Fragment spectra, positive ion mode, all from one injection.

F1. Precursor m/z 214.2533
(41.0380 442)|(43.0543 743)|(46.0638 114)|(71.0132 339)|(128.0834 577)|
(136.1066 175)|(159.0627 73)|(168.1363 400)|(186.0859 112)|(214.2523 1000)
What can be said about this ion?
Composition C14H32N+; not identified further. Retention time: 1.5 min.

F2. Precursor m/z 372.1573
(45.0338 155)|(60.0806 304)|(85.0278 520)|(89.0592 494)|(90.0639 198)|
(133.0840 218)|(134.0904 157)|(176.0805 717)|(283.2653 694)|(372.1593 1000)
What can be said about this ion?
Fragments with one fitting formula: 89.0592 C4H9O2+, 85.0278 C4H5O2+, 60.0806 C3H10N+, 45.0338 C2H5O+. Possible markers: 89.0592 (polyethylene glycol unit), 85.0278 (the acylcarnitine marker). Retention time: 1.6 min.

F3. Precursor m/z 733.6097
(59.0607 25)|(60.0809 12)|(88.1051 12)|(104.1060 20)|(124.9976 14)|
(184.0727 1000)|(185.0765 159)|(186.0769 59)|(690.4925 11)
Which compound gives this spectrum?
Best ion formula, uncertain: C41H84N2O6P+. What was isolated is the M+2 isotope of that ion. Retention time: 1.7 min.

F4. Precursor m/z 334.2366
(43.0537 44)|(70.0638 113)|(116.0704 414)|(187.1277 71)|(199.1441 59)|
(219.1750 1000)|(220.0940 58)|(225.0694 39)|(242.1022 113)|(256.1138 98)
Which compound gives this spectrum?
Ranked ion formulas (unconfirmed): C20H32NO3+ 0.58. If right, neutral C20H31NO3, [M+H]+. Assuming C20H32NO3+: main product ions: 219.1750 C15H23O+, 116.0704 C5H10NO2+, 43.0537 C3H7+. Retention time: 1.8 min.

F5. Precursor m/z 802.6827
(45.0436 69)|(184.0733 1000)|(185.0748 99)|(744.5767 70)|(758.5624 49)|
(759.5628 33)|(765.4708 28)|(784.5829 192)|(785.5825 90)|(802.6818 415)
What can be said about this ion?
Best ion formula, uncertain: C45H93N3O6P+. This ion alone may not settle the call. Retention time: 1.9 min.
Peaks: m/z 184.0733 C5H15NO4P+ | m/z 802.6818 precursor

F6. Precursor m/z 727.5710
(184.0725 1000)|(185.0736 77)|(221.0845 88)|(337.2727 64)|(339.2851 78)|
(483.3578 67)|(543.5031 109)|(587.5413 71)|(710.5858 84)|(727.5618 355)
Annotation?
A weak lead: SM 36:3;O2, C41H79N2O6P, [M+H]+. Retention time: 2.0 min.
Peaks: m/z 184.0725 C5H15NO4P+ | m/z 337.2727 C21H37O3+

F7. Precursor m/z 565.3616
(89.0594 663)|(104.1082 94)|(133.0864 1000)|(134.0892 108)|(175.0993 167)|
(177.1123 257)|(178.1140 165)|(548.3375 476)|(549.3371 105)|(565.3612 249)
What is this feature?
Best ion formula, uncertain: C24H54NO13+. What was isolated is the M+1 isotope of that ion. Retention time: 2.1 min.

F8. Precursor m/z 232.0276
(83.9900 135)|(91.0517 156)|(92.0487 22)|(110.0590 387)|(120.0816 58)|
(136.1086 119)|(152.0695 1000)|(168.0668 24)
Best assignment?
[M+H]+ of C8H9NO5S, probably Paracetamol sulfate, CC(=O)Nc1ccc(OS(=O)(=O)O)cc1. Class: Organic sulfuric acids and derivatives. Retention time: 2.1 min.
Peaks: m/z 83.9900 C3H2NS+ (loss of C5H8O5) | m/z 110.0590 C6H8NO+ (loss of C2H2O4S) | m/z 152.0695 C8H10NO2+ (piece *Oc1ccc(NC(C)=O)cc1)
Structure candidates for C8H9NO5S [M+H]+, most likely first: Paracetamol sulfate, CC(=O)Nc1ccc(OS(=O)(=O)O)cc1: 0.73 | not listed: 0.27

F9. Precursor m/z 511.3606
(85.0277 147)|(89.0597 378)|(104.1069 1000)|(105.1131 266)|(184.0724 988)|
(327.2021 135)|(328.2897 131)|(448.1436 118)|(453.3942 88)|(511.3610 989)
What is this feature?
Fragments with one fitting formula: 104.1069 C5H14NO+, 89.0597 C4H9O2+, 85.0277 C4H5O2+. Possible markers: 104.1069 (choline), 89.0597 (polyethylene glycol unit). Retention time: 2.3 min.

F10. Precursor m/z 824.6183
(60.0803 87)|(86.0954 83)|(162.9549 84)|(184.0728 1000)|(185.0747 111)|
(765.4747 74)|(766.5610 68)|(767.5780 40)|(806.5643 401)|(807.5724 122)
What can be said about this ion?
Best ion formula, uncertain: C47H87NO8P+. Class: Glycerophospholipids. Retention time: 2.3 min.
Peaks: m/z 60.0803 C3H10N+ | m/z 86.0954 C5H12N+ | m/z 184.0728 C5H15NO4P+

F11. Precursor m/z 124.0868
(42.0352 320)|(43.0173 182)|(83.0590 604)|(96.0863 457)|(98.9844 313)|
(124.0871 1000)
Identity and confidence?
Composition C6H10N3+; not identified further. A better scan would help confirm this. Retention time: 3.2 min.

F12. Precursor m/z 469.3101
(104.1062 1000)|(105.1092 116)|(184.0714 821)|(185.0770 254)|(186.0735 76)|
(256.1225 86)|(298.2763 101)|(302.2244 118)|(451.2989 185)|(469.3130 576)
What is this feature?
Mass differences fit H2O to 451.2989. Fragments with one fitting formula: 104.1062 C5H14NO+. Possible markers: 104.1062 (choline). Retention time: 3.4 min.

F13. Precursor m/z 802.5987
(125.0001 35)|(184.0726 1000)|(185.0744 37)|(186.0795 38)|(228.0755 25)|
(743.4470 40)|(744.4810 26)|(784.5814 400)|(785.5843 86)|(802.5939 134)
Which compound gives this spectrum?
Probably PC 36:2;O, C44H84NO9P, as [M+H]+. Retention time: 3.5 min.
Peaks: m/z 184.0726 C5H15NO4P+ | m/z 784.5814 C44H83NO8P+ (loss of H2O) | m/z 802.5939 precursor

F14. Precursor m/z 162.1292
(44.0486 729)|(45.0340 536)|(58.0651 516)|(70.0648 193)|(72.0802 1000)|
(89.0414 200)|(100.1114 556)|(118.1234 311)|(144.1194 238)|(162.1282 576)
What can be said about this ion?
Mass differences fit H2O to 144.1194. Fragments with one fitting formula: 100.1114 C6H14N+, 72.0802 C4H10N+, 70.0648 C4H8N+, 58.0651 C3H8N+, 44.0486 C2H6N+. Possible markers: 70.0648 (proline immonium). Retention time: 3.6 min.

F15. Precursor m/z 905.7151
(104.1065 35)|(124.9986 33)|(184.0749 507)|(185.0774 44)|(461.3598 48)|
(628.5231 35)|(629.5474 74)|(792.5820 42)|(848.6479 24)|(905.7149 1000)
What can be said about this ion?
A weak lead: PC O-46:6, C54H98NO7P, [M+H]+. What was isolated is the M+1 isotope of that ion. Retention time: 3.6 min.

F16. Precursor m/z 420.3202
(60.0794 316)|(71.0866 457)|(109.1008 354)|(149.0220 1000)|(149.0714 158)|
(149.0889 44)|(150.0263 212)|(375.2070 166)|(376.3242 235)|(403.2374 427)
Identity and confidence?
Fragments with one fitting formula: 109.1008 C8H13+, 71.0866 C5H11+. Retention time: 3.6 min.

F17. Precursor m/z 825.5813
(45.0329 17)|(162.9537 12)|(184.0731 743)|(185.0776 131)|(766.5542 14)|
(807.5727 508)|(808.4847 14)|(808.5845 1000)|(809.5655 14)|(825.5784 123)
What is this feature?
Best ion formula, uncertain: C46H83NO9P+. What was isolated is the M+1 isotope of that ion. Retention time: 4.7 min.

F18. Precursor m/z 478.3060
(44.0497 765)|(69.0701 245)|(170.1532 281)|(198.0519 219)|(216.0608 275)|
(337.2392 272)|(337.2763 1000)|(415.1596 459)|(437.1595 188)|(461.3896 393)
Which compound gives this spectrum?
Fragments with one fitting formula: 69.0701 C5H9+, 44.0497 C2H6N+. Retention time: 5.0 min.

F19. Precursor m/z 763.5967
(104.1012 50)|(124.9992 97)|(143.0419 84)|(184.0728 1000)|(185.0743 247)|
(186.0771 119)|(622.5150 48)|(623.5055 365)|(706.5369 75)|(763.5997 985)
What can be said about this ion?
Ion C41H84N2O8P+, likely [M+NH4]+ of C41H80NO8P; structure open. Class: Glycerophospholipids. Retention time: 5.0 min.
Peaks: m/z 124.9992 C2H6O4P+ | m/z 184.0728 C5H15NO4P+ | m/z 622.5150 C34H73NO6P+ (loss of C7H11NO2) | m/z 706.5369 C38H77NO8P+ (loss of C3H7N) | m/z 763.5997 precursor

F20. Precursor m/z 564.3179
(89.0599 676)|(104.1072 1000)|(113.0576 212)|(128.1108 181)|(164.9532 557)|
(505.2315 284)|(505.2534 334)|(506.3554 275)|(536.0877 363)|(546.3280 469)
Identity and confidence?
Fragments with one fitting formula: 104.1072 C5H14NO+, 89.0599 C4H9O2+. Possible markers: 104.1072 (choline), 89.0599 (polyethylene glycol unit). Retention time: 5.2 min.

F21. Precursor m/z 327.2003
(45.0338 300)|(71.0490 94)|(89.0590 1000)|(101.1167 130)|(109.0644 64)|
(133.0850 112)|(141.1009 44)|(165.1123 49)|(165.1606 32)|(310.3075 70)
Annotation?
[M+H]+ of C14H30O8; probably heptaethylene glycol, OCCOCCOCCOCCOCCOCCOCCO or a near isomer. Class: Organooxygen compounds. Retention time: 5.3 min.
Peaks: m/z 45.0338 C2H5O+ | m/z 71.0490 C4H7O+ | m/z 89.0590 C4H9O2+ | m/z 109.0644 C7H9O+ | m/z 133.0850 C6H13O3+ (loss of C8H18O5) | m/z 165.1123 C7H17O4+ (loss of C7H14O4)
Structure candidates for C14H30O8 [M+H]+, most likely first: heptaethylene glycol, OCCOCCOCCOCCOCCOCCOCCO: 0.44 | not listed: 0.56

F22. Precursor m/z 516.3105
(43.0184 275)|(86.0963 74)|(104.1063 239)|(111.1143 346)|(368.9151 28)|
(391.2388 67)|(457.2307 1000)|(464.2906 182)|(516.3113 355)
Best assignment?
Fragments with one fitting formula: 104.1063 C5H14NO+, 86.0963 C5H12N+, 43.0184 C2H3O+. Possible markers: 104.1063 (choline). Retention time: 5.5 min.

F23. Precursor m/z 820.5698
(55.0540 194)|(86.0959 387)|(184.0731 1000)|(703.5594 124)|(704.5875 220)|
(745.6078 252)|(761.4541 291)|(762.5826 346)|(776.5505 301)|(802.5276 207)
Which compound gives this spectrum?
Best ion formula, uncertain: C43H83NO11P+. Retention time: 5.6 min.
Peaks: m/z 55.0540 C4H7+ | m/z 86.0959 C5H12N+ | m/z 184.0731 C5H15NO4P+ | m/z 703.5594 C40H80O7P+ (loss of C3H3NO4)

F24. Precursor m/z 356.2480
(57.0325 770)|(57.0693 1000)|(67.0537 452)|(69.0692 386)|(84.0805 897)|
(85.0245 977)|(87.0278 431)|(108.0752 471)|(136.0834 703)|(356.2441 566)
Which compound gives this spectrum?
Fragments with one fitting formula: 84.0805 C5H10N+, 69.0692 C5H9+, 67.0537 C5H7+, 57.0693 C4H9+, 57.0325 C3H5O+. Possible markers: 84.0805 (lysine or pipecolate immonium). Retention time: 5.7 min.

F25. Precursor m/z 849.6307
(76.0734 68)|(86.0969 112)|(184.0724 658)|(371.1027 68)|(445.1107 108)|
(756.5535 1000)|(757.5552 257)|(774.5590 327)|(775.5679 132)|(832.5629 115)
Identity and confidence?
Fragments with one fitting formula: 86.0969 C5H12N+. Retention time: 5.8 min.

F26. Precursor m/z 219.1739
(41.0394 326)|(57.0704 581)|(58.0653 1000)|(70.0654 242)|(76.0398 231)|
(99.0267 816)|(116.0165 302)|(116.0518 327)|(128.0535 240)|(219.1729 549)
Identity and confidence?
Fragments with one fitting formula: 57.0704 C4H9+, 41.0394 C3H5+. Retention time: 5.8 min.

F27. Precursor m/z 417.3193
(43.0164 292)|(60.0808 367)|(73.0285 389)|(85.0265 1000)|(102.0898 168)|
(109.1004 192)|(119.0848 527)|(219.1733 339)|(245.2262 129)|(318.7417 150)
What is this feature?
Fragments with one fitting formula: 73.0285 C3H5O2+, 60.0808 C3H10N+. Retention time: 6.7 min.

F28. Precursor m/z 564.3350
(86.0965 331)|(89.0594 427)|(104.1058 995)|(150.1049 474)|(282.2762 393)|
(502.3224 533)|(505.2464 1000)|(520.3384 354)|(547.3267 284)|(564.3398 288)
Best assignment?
Fragments with one fitting formula: 104.1058 C5H14NO+, 89.0594 C4H9O2+, 86.0965 C5H12N+. Possible markers: 104.1058 (choline), 89.0594 (polyethylene glycol unit). Retention time: 6.8 min.

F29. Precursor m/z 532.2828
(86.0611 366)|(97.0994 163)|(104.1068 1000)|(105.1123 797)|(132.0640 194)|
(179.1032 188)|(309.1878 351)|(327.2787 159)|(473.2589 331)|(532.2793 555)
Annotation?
Fragments with one fitting formula: 105.1123 C3H13N4+, 104.1068 C5H14NO+, 86.0611 C4H8NO+. Possible markers: 104.1068 (choline). Retention time: 6.9 min.

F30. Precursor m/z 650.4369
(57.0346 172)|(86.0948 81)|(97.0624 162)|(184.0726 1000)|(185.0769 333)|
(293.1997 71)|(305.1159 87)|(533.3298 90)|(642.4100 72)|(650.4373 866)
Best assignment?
Best ion formula, uncertain: C33H65NO9P+. Class: Glycerophospholipids. Retention time: 7.0 min.
Peaks: m/z 57.0346 C3H5O+ | m/z 184.0726 C5H15NO4P+ | m/z 650.4373 precursor

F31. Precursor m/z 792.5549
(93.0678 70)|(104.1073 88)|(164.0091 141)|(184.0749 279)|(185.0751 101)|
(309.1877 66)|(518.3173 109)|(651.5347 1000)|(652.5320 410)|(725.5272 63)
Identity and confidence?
Best ion formula, uncertain: C45H79NO8P+. Class: Glycerophospholipids. Retention time: 7.1 min.
Peaks: m/z 104.1073 C5H14NO+ | m/z 184.0749 C12H10NO+ | m/z 518.3173 C30H47O5P+• | m/z 651.5347 C43H71O4+ (loss of C2H8NO4P) | m/z 652.5320 C42H70NO4+ (loss of C3H9O4P)

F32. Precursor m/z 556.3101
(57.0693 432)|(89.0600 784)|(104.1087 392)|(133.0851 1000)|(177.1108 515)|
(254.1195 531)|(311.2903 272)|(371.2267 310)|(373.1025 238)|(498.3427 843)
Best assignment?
Fragments with one fitting formula: 89.0600 C4H9O2+, 57.0693 C4H9+. Possible markers: 89.0600 (polyethylene glycol unit). Retention time: 7.1 min.

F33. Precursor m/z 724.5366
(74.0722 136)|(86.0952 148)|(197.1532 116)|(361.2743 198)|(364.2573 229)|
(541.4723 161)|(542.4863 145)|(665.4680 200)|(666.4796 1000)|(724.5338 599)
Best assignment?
Fragments with one fitting formula: 86.0952 C5H12N+, 74.0722 C2H8N3+. Retention time: 7.3 min.

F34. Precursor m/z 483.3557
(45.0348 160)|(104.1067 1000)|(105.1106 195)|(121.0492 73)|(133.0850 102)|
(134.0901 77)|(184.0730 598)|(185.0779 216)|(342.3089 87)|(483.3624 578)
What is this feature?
Fragments with one fitting formula: 104.1067 C5H14NO+. Possible markers: 104.1067 (choline). Retention time: 7.4 min.

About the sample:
Species: Homo sapiens
Acquired on: 6545 Q-TOF LC/MS
Dose: 10 uL injection
Dataset: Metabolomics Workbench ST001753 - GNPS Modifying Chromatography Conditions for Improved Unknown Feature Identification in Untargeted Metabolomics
